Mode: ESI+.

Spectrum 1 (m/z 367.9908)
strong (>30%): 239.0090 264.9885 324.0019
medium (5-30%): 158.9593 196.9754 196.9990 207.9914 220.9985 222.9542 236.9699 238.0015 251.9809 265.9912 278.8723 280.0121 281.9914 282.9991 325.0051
Reads as metal adduct ion. Confidence 0.78. Elutes at 46 s.

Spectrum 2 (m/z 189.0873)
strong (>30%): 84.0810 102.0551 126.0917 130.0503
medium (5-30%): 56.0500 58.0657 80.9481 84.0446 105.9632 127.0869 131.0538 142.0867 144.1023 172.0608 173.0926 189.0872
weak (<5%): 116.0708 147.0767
C7H13N2O4+; most likely C7H12N2O4 as [M+H]+. No structure assigned. Class: Carboxylic acids and derivatives. Confidence 0.79. Elutes at 43 s.
Candidates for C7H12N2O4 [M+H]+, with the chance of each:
Aceglutamide, CC(=O)NC(CCC(N)=O)C(=O)O 0.28
not listed 0.72

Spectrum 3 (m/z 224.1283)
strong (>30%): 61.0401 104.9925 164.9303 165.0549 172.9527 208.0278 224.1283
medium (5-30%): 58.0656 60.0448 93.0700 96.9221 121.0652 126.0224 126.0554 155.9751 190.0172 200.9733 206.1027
Precursor loses C3H9N to 165.0549. Best ion formula, uncertain: C12H18NO3+. A better scan would help confirm this. Some main peaks are unassigned, so the spectrum may be mixed. Elutes at 43 s.

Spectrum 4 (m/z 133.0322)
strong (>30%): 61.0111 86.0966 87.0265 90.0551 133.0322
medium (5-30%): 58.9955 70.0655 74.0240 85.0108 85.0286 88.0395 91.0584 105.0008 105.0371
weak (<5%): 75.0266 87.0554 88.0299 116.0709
Precursor loses CH2O2 to 87.0265, CH4S to 85.0286. Fragments with one fitting formula: 85.0286 C4H5O2+. No confident formula. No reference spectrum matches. Elutes at 52 s.

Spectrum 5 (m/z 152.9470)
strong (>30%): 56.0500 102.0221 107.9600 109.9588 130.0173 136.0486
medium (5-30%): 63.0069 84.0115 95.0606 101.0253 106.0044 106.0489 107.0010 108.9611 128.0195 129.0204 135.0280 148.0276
No confident formula. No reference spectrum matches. Elutes at 47 s.

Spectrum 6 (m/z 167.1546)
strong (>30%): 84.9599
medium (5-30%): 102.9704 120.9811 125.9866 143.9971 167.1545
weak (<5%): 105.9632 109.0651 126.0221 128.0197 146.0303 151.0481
Best ion formula, uncertain: C10H19N2+. The call may need more than this one scan. Some main peaks are unassigned, so the spectrum may be mixed. Elutes at 45 s.

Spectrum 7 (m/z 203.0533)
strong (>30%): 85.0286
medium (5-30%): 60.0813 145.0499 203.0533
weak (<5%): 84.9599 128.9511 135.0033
Best ion formula, uncertain: C6H12NaO6+. Confidence 0.52. Elutes at 50 s.

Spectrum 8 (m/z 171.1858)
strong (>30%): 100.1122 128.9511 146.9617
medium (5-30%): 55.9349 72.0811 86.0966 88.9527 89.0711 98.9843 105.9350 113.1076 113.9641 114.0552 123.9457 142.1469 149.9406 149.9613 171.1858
C10H23N2+; most likely C10H22N2 as [M+H]+. No structure assigned. Some main peaks are unassigned, so the spectrum may be mixed. Elutes at 45 s.

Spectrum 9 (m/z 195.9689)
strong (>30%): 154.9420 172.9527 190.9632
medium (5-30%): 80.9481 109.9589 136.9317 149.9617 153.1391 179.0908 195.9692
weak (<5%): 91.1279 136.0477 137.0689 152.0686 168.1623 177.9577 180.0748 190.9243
Reads as inorganic or metal-containing ion. Confidence 0.80. Elutes at 46 s.

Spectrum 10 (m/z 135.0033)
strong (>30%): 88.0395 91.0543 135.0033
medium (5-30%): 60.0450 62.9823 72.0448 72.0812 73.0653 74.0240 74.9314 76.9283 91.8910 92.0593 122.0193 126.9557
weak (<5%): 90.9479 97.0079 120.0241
No confident formula. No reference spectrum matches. Elutes at 48 s.

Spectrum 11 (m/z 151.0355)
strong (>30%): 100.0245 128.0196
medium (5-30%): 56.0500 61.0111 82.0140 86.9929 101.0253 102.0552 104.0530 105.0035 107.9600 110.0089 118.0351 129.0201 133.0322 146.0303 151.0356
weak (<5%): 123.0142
Likely magnesium adduct ion: MgC5H7N2O2+. A better scan would help confirm this. Confidence 0.77. Elutes at 57 s.

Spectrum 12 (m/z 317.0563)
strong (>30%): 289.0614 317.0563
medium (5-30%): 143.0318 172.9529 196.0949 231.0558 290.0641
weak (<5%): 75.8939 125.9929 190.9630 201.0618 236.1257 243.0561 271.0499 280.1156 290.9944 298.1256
Precursor loses CO to 289.0614, C2H2O3 to 243.0561, C3H2O3 to 231.0558. No confident formula. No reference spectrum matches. Elutes at 56 s.

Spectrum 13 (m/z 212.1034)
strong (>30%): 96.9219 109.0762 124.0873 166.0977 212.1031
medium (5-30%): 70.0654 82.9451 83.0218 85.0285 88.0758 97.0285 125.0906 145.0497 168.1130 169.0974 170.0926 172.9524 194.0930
Precursor loses C2H2O to 170.0926, CH2O2 to 166.0977. Tentatively N-Acetyl-3-methylhistidine, CC(=O)NC(Cc1cncn1C)C(=O)O (C9H13N3O3, [M+H]+). Confidence 0.54. Elutes at 42 s.
Candidates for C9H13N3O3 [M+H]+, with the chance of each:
N-Acetyl-3-methylhistidine, CC(=O)NC(Cc1cncn1C)C(=O)O 0.54
N-Acetyl-1-methyl-histidine, CC(=O)NC(Cc1cn(C)cn1)C(=O)O 0.13
not listed 0.33

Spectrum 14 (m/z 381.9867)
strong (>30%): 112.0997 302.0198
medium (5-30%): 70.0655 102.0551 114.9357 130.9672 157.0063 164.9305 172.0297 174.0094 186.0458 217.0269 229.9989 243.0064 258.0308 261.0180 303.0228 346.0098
Likely iron adduct ion: FeC13H12NO9+. Confidence 0.62. Elutes at 48 s.

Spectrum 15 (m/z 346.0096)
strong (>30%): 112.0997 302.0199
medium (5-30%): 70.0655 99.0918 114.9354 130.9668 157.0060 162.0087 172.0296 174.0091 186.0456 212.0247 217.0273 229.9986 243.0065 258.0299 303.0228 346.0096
Precursor loses CO2 to 302.0199. Fragments with one fitting formula: 99.0918 C5H11N2+, 70.0655 C4H8N+. Possible markers: 70.0655 (proline immonium). No confident formula. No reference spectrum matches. Elutes at 55 s.

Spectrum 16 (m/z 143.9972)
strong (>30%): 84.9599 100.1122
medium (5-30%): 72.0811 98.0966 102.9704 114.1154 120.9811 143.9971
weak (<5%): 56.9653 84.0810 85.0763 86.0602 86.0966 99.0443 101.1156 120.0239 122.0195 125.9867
No confident formula. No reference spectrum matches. Elutes at 53 s.

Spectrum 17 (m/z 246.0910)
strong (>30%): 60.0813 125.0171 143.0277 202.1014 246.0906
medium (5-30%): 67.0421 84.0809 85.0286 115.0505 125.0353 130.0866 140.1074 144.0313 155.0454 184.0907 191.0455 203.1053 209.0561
Precursor loses CO2 to 202.1014. [M]+ of C9H16N3O3S; a weak lead is C[N+](C)(C)C(Cc1cnc(SO)[nH]1)C(=O)O or something close to it. Confidence 0.51. Elutes at 41 s.
Candidates, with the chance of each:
C[N+](C)(C)C(C(=O)[O-])C(O)c1c[nH]c(=S)[nH]1 as [M+H]+ 0.27
C[N+](C)(C)C(Cc1cnc(SO)[nH]1)C(=O)O as [M]+ 0.21
not listed 0.52

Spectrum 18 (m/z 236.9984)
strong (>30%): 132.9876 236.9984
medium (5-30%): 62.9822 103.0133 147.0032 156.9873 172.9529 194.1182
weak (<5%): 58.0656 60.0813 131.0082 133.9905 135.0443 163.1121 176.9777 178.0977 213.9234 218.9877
Reads as inorganic or metal-containing ion. A better scan would help confirm this. Confidence 0.78. Elutes at 55 s.

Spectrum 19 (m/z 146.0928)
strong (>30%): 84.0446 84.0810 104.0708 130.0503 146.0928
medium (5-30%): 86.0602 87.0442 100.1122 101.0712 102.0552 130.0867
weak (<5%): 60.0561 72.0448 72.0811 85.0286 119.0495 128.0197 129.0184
C5H12N3O2+; most likely C5H11N3O2 as [M+H]+. No structure assigned. Elutes at 52 s.

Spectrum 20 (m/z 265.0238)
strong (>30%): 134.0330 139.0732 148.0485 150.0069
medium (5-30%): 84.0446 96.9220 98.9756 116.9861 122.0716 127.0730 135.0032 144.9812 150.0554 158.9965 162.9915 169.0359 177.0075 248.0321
Fragments with one fitting formula: 84.0446 C4H6NO+. No confident formula. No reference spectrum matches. Elutes at 51 s.

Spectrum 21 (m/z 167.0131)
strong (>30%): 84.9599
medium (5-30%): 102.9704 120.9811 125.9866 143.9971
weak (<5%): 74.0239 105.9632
Reads as inorganic or metal-containing ion. Confidence 0.80. Elutes at 47 s.

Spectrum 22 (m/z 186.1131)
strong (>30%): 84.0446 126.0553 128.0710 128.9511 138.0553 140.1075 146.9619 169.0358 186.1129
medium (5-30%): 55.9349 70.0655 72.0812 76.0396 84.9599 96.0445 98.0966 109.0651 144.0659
Precursor loses C3H6 to 144.0659, CH2O2 to 140.1075. Best ion formula, uncertain: C9H16NO3+. Confidence 0.69. Elutes at 51 s.

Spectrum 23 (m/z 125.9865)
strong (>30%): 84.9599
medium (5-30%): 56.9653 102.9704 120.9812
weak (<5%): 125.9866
Likely calcium adduct ion: CaC3H4NO2+. Confidence 0.65. Elutes at 58 s.

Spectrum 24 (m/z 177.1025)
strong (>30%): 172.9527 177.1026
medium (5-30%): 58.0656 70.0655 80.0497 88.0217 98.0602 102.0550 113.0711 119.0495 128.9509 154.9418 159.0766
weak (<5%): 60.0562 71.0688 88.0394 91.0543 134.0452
Best ion formula, uncertain: C10H13N2O+. Elutes at 48 s.

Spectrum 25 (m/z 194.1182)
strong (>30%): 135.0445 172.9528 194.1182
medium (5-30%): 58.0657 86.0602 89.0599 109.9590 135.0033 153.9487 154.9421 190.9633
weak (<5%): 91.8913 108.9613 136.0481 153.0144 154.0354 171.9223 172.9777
Precursor loses C3H9N to 135.0445. Best ion formula, uncertain: C11H16NO2+. Elutes at 47 s.

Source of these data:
Organism: Rattus norvegicus
MS platform: Q Exactive
Sex: male
Project: Nicotine Feeding Response Metabolomics
